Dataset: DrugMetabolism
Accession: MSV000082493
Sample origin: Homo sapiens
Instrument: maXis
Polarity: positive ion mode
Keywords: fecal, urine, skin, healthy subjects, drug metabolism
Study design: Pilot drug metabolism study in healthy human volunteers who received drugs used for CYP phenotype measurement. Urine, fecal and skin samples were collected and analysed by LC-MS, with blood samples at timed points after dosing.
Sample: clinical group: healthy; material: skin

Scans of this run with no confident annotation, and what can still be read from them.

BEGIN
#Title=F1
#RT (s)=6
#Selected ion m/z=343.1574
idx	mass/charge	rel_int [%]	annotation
1	163.075	100	C10H11O2+ loss of C10H12O3
2	105.028	27
3	253.987	13
4	294.982	11
5	164.070	9
6	165.079	8
7	237.947	8
8	267.141	7
9	273.891	7
10	301.108	7	C17H17O5+ loss of C3H6
11	223.062	6
12	286.008	6
13	106.037	6
14	149.058	6	C9H9O2+ loss of C11H14O3
15	229.004	6
16	249.036	6
17	295.042	6
18	281.054	5
END
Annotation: [M+H]+ of C20H22O5; best candidate, uncertain: Di(propylene glycol) dibenzoate, CC(COCC(C)OC(=O)c1ccccc1)OC(=O)c1ccccc1. Class: Benzene and substituted derivatives. This scan alone may not settle the call.
Possible structures for C20H22O5 [M+H]+ (probability): Di(propylene glycol) dibenzoate, CC(COCC(C)OC(=O)c1ccccc1)OC(=O)c1ccccc1, p=0.56 | 2-(2-benzoyloxypropoxy)propyl benzoate, CC(COC(=O)c1ccccc1)OCC(C)OC(=O)c1ccccc1, p=0.10 | 3-(3-benzoyloxypropoxy)propyl benzoate, O=C(OCCCOCCCOC(=O)c1ccccc1)c1ccccc1, p=0.09 | 2-(1-benzoyloxypropan-2-yloxy)propyl benzoate, CC(COC(=O)c1ccccc1)OC(C)COC(=O)c1ccccc1, p=0.08 | other, p=0.17

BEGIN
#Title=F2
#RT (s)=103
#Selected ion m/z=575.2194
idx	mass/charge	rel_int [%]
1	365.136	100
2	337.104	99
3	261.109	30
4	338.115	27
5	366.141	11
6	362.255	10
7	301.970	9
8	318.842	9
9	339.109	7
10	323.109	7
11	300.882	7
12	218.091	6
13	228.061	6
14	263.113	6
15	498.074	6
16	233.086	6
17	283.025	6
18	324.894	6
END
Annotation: Ion formula probably C31H36NaO9+. This scan alone may not settle the call.

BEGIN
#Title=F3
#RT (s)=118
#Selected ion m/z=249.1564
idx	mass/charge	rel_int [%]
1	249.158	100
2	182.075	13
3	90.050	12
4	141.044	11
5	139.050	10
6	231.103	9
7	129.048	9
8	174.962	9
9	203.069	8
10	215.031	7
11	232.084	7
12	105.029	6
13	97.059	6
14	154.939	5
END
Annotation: Ion formula C12H22N2NaO2+; adduct and structure open. Another ion of the same compound would help confirm this.

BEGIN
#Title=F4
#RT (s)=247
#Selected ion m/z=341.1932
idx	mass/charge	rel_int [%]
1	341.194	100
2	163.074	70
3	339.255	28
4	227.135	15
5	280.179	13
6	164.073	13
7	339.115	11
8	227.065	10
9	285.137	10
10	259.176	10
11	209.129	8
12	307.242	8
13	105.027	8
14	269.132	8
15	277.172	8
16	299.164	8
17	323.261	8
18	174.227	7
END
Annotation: No confident match or formula.

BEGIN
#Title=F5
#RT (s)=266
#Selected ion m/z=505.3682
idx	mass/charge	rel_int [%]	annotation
1	322.311	100	C21H40NO+ loss of C5H13NO4S
2	505.367	72	C26H53N2O5S+ precursor
3	323.312	32
4	503.329	27
5	503.294	18
6	485.343	11
7	233.079	10
8	335.221	8	C17H35O4S+ loss of C9H18N2O
9	485.287	7
10	324.315	7
11	279.231	6	C18H31O2+
12	235.141	5	C13H19N2O2+
13	245.139	5	C12H21O5+
14	502.338	5
15	311.260	5
16	89.065	5
17	360.222	5	C18H34NO4S+ loss of C8H19NO
18	369.182	5
END
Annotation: Ion formula C26H53N2O5S+; adduct and structure open. This scan alone may not settle the call.
Possible structures for C26H52N2O5S [M+H]+ (probability): CCCCCCCCC=CCCCCCCCC(=O)NCCC[N+](C)(C)CC(O)CS(=O)(=O)[O-], p=0.42 | other, p=0.58

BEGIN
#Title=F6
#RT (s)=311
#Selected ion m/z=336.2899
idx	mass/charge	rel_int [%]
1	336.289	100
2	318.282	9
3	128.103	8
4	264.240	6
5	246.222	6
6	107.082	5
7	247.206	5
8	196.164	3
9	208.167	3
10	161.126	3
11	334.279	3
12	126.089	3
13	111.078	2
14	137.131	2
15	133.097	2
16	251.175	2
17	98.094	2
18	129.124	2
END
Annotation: Ion formula probably C21H38NO2+.

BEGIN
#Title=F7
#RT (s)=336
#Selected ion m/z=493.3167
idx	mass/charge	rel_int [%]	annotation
1	363.178	100	C20H27O6+ loss of C8H18O
2	251.052	83	C12H11O6+
3	177.124	21
4	491.374	20
5	491.337	19
6	189.019	16
7	252.056	13
8	445.340	12
9	363.220	12
10	364.175	11
11	190.022	10
12	149.097	9	C10H13O+
13	267.270	9	C18H35O+
14	153.128	9	C10H17O+
15	336.195	8
16	245.217	7
17	134.084	7
18	150.127	7
END
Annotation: Tentatively Sinapic acid, CCCCC(CC)COC(=O)C(=Cc1cc(OC)c(O)c(OC)c1)C(=O)OCC(CC)CCCC or a related isomer (C28H44O7, [M+H]+).
Possible structures for C28H44O7 [M+H]+ (probability): Sinapic acid, CCCCC(CC)COC(=O)C(=Cc1cc(OC)c(O)c(OC)c1)C(=O)OCC(CC)CCCC, p=0.43 | other, p=0.57

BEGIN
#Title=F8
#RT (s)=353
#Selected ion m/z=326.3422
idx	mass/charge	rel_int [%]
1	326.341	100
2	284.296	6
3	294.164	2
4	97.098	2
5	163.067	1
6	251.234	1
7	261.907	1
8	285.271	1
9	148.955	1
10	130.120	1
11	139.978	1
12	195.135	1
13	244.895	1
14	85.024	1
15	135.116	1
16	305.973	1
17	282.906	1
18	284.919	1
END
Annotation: Ion formula probably C21H44NO+.

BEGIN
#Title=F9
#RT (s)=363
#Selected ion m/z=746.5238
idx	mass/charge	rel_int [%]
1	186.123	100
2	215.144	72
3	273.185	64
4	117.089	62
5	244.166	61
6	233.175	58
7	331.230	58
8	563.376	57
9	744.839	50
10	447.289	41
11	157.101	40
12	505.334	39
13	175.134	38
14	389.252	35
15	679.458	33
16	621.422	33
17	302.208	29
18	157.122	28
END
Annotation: Formula candidates: C43H72NO9+ (87% of fragment height). By mass alone: 157.101 C12H13+.

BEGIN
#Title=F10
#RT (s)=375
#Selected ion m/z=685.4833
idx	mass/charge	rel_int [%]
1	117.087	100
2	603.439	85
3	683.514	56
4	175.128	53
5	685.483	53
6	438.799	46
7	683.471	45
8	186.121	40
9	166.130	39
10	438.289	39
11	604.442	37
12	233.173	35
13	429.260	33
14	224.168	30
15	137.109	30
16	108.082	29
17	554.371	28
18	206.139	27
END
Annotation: By mass alone: 108.082 C7H10N+.

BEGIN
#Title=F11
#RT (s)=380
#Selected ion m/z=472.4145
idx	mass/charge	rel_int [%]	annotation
1	472.416	100	C31H54NO2+ precursor
2	400.358	34	C27H46NO+ loss of C4H8O
3	429.373	10	C29H49O2+ loss of C2H5N
4	454.402	9	C31H52NO+ loss of H2O
5	382.352	9
6	401.363	7
7	128.103	6
8	430.369	4	C28H48NO2+ loss of C3H6
9	147.115	3	C11H15+
10	110.093	3
11	383.350	2
12	402.364	2
13	455.421	2
14	411.375	1
15	139.109	1
16	161.130	1	C12H17+
17	81.060	1
18	90.087	1
END
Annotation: Ion formula probably C31H54NO2+.

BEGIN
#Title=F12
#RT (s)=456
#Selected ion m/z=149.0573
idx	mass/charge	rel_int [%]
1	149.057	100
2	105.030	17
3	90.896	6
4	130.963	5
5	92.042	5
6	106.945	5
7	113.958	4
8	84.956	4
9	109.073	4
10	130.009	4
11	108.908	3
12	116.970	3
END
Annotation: Ion formula probably C7H10NaO2+.
